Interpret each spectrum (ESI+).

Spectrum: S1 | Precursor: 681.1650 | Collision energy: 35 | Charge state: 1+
286.0729 : 0.09; 301.1024 : 1.00 [C24H13+]; 302.1658 : 0.80 [C22H22O+•]; 303.1171 : 0.65 [C24H15+]
525.1786 : 0.15; 549.1386 : 0.12 [C29H25O11+]; 550.3008 : 0.32; 551.1230 : 0.77 [C21H27O17+]
597.1376 : 0.12; 651.1750 : 0.47
$$$$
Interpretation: Likely formula C30H32O18 ([M+H]+, ion C30H33O18+). This scan alone may not settle the call. (p = 0.70). Retention time: 2946 s.
Chance of each structure for C30H32O18 [M+H]+: 0.10 Chrysoeriol 7-O-(6''-malonyl-apiosyl-glucoside), COc1cc(-c2cc(=O)c3c(O)cc(OC4OC(COC(=O)CC(=O)O)C(O)C(O)C4OC4OCC(O)(CO)C4O)cc3o2)ccc1O; 0.90 not listed

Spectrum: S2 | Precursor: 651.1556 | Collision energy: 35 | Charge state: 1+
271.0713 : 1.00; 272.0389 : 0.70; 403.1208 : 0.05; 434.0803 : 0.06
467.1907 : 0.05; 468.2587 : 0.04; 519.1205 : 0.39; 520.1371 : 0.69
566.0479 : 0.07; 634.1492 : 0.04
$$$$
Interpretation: Candidate ion formulas, none certain: C37H26F3N2O4S+ 0.30. Retention time: 2954 s.

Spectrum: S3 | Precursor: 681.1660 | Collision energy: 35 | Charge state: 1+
258.1349 : 0.03; 286.0517 : 0.09; 301.0847 : 1.00 [C20H13O3+]; 343.1752 : 0.01
433.2010 : 0.02; 463.0851 : 0.03; 505.0812 : 0.02; 531.0870 : 0.01
549.1039 : 0.48 [C28H21O12+]; 595.1104 : 0.05 [C29H23O14+]
$$$$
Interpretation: Likely formula C30H32O18 ([M+H]+, ion C30H33O18+). This scan alone may not settle the call. (p = 0.70). Retention time: 2960 s.
Chance of each structure for C30H32O18 [M+H]+: 0.10 Chrysoeriol 7-O-(6''-malonyl-apiosyl-glucoside), COc1cc(-c2cc(=O)c3c(O)cc(OC4OC(COC(=O)CC(=O)O)C(O)C(O)C4OC4OCC(O)(CO)C4O)cc3o2)ccc1O; 0.90 not listed

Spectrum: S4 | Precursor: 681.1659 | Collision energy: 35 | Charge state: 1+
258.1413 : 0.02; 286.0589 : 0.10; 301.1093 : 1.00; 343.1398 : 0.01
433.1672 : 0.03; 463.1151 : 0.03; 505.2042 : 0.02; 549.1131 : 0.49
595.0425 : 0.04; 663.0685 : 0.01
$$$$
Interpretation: Ion formula probably C30H33O18+. This scan alone may not settle the call. Retention time: 2962 s.

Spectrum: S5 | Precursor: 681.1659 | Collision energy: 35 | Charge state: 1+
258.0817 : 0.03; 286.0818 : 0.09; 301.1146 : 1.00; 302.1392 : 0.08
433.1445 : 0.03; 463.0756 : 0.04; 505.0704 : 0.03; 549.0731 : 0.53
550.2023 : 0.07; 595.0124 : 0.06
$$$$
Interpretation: Ion formula probably C30H33O18+. This scan alone may not settle the call. Retention time: 2962 s.

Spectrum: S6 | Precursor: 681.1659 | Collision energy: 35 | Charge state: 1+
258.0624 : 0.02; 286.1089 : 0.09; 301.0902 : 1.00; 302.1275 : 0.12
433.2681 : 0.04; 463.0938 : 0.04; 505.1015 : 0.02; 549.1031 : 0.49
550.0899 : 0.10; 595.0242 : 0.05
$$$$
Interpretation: Candidate ion formulas, none certain: C22H39N2O18P2+ 0.16. Retention time: 2966 s.

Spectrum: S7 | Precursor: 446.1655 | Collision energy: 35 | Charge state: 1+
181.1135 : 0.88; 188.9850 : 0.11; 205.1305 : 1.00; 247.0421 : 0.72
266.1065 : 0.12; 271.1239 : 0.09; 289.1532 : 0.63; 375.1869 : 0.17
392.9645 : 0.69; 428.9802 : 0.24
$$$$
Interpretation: Candidate ion formulas, none certain: C16H30N3NaO8P+ 0.53. If right, neutral C16H30N3O8P, [M+Na]+. Retention time: 2968 s.

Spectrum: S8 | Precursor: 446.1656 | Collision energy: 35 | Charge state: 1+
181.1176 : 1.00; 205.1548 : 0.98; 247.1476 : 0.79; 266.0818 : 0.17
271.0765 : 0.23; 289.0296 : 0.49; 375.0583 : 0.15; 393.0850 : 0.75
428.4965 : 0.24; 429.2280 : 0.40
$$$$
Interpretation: Candidate ion formulas, none certain: C16H30N3NaO8P+ 0.42. Retention time: 2973 s.

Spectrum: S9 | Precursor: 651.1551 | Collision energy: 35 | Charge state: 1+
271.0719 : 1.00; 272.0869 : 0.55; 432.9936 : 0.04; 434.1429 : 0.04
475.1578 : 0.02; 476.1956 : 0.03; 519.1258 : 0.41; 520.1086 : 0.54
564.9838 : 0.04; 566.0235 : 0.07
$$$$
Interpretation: Candidate ion formulas, none certain: C21H37N2O17P2+ 0.09. Retention time: 2977 s.

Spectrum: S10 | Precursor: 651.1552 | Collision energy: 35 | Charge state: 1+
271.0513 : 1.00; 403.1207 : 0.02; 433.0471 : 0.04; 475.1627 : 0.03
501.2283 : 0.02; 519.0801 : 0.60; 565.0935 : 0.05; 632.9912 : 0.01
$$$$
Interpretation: Candidate ion formulas, none certain: C21H37N2O17P2+ 0.25. Retention time: 2980 s.

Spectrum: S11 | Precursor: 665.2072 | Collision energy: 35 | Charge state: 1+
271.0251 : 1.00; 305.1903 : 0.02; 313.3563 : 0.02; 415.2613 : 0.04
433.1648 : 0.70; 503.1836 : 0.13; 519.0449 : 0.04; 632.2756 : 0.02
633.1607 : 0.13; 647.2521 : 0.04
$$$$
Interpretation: Ion formula probably C31H37O16+. This scan alone may not settle the call. Retention time: 2983 s.

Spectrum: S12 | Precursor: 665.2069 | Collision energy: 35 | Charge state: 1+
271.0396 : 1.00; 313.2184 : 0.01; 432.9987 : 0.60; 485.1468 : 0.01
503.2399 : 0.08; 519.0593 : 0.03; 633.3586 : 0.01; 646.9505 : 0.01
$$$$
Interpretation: Ion formula probably C31H37O16+. This scan alone may not settle the call. (p = 0.88). Retention time: 2985 s.

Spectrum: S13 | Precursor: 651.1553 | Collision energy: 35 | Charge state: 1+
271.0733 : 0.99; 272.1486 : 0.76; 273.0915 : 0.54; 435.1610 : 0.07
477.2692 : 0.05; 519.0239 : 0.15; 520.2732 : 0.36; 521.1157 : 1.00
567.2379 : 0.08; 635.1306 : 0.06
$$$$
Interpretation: The ion is C29H31O17+. This scan alone may not settle the call. Retention time: 2996 s.

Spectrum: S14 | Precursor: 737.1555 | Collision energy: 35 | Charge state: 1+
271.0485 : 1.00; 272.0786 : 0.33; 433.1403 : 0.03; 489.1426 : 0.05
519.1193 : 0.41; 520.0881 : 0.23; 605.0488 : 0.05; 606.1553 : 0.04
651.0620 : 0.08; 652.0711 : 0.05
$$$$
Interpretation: Candidate ion formulas, none certain: C24H39N2O20P2+ 0.08. Retention time: 2997 s.

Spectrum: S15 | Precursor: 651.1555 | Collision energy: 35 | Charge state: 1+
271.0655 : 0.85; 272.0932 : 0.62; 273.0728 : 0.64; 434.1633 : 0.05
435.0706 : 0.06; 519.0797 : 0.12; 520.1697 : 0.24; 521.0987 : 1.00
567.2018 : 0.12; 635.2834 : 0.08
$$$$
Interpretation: The ion is C29H31O17+. This scan alone may not settle the call. Some main peaks are unassigned, so the spectrum may be mixed. Retention time: 2998 s.

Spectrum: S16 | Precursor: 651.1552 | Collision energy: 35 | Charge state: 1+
271.0756 : 1.00 [C19H11O2+]; 272.1516 : 0.63; 273.1623 : 0.46; 433.1239 : 0.09
477.0350 : 0.08; 519.1543 : 0.17; 520.1942 : 0.21; 521.0184 : 0.78 [C21H13O16+]
567.1866 : 0.12; 635.2271 : 0.10
$$$$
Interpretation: The ion is C29H31O17+. This scan alone may not settle the call. (p = 0.98). Retention time: 3000 s.

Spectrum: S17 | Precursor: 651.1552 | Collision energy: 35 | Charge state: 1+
271.0592 : 1.00 [C15H11O5+]; 272.0844 : 0.77 [C19H12O2+•]; 404.1191 : 0.03; 433.0412 : 0.03
434.0044 : 0.05; 476.1749 : 0.04; 519.1170 : 0.34; 520.1494 : 0.74
565.1823 : 0.04; 566.0443 : 0.08
$$$$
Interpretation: The ion is C29H31O17+. This scan alone may not settle the call. (p = 0.98). Retention time: 3001 s.

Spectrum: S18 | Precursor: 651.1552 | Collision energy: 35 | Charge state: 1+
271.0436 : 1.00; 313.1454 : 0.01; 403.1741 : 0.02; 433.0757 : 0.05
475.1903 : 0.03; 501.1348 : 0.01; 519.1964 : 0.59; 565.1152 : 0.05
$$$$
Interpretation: The ion is C29H31O17+. This scan alone may not settle the call. Retention time: 3003 s.

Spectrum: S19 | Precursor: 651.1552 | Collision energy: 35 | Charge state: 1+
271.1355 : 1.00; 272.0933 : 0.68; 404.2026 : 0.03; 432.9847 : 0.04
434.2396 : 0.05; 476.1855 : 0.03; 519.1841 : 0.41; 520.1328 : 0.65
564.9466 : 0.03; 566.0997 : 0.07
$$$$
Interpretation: The ion is C29H31O17+. This scan alone may not settle the call. Retention time: 3003 s.

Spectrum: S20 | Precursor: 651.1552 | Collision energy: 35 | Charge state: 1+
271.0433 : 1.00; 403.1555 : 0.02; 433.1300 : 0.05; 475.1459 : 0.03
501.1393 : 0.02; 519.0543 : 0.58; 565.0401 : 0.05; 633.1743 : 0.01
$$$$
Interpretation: The ion is C29H31O17+. This scan alone may not settle the call. Retention time: 3005 s.

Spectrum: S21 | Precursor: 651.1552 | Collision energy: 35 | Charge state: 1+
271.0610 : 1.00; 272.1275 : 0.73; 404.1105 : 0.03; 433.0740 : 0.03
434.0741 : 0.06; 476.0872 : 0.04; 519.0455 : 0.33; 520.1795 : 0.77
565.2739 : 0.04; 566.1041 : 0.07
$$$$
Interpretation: The ion is C29H31O17+. This scan alone may not settle the call. Retention time: 3005 s.

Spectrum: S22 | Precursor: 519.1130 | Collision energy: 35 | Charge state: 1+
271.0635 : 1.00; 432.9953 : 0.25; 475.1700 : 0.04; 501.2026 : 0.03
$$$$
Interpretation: Ion formula probably C24H23O13+. This scan alone may not settle the call. Retention time: 3007 s.

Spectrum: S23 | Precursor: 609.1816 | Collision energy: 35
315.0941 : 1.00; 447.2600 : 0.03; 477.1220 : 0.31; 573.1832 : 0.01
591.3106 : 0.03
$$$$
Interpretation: Ion formula probably C28H33O15+. This scan alone may not settle the call. Retention time: 3008 s.

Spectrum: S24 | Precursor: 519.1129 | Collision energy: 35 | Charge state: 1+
271.0600 : 1.00 [C15H11O5+]; 433.0552 : 0.22 [C23H13O9+]; 475.1999 : 0.04; 501.1555 : 0.02
$$$$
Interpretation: Ion formula probably C24H23O13+. (p = 0.64). Retention time: 3009 s.
Chance of each structure: 0.17 Malonylgenistin, O=C(O)CC(=O)OCC1OC(Oc2cc(O)c3c(=O)c(-c4ccc(O)cc4)coc3c2)C(O)C(O)C1O as [M+H]+; 0.04 Pelargonidin 3-O-(6-O-malonyl-glucoside), O=C(O)CC(=O)OCC1OC(Oc2cc3c(O)cc(O)cc3[o+]c2-c2ccc(O)cc2)C(O)C(O)C1O as [M]+; 0.79 not listed

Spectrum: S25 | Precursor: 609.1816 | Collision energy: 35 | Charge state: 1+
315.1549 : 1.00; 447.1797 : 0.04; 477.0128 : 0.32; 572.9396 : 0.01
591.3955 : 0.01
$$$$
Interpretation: Ion formula probably C28H33O15+. This scan alone may not settle the call. Some main peaks are unassigned, so the spectrum may be mixed. Retention time: 3009 s.

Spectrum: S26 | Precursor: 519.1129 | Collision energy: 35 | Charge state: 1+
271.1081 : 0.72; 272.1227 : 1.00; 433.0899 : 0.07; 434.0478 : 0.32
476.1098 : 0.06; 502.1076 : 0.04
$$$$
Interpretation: Ion formula probably C24H23O13+. This scan alone may not settle the call. Retention time: 3010 s.

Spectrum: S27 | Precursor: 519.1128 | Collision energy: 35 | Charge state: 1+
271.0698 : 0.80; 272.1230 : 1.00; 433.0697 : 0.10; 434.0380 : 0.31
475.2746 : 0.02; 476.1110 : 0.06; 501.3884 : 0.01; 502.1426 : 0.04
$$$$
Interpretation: Ion formula probably C24H23O13+. This scan alone may not settle the call. Some main peaks are unassigned, so the spectrum may be mixed. Retention time: 3011 s.

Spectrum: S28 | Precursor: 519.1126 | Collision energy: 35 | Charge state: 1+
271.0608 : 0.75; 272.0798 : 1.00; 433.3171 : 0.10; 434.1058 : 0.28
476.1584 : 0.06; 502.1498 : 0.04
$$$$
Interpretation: Ion formula probably C24H23O13+. This scan alone may not settle the call. Some main peaks are unassigned, so the spectrum may be mixed. Retention time: 3012 s.

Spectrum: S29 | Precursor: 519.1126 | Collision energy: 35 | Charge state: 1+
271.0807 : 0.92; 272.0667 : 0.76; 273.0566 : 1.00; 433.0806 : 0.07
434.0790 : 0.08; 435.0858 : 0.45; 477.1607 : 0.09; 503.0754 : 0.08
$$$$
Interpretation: Ion formula probably C24H23O13+. This scan alone may not settle the call. Retention time: 3013 s.

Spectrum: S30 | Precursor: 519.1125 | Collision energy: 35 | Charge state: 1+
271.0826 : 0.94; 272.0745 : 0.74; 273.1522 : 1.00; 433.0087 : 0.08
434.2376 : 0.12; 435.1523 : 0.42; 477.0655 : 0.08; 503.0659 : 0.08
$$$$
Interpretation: Ion formula probably C24H23O13+. This scan alone may not settle the call. Retention time: 3015 s.

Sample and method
Listed for the study as a whole: Petroselinum crispum, blank sample
Instrument: LTQ-FT (Thermo Fisher Scientific)
Sample metadata: treatment: greenhouse grown, 15N labeled; cultivar: Paramount; organism: Petroselinum crispum; tissue: shoot
Data set: LC-MS analysis of parsley
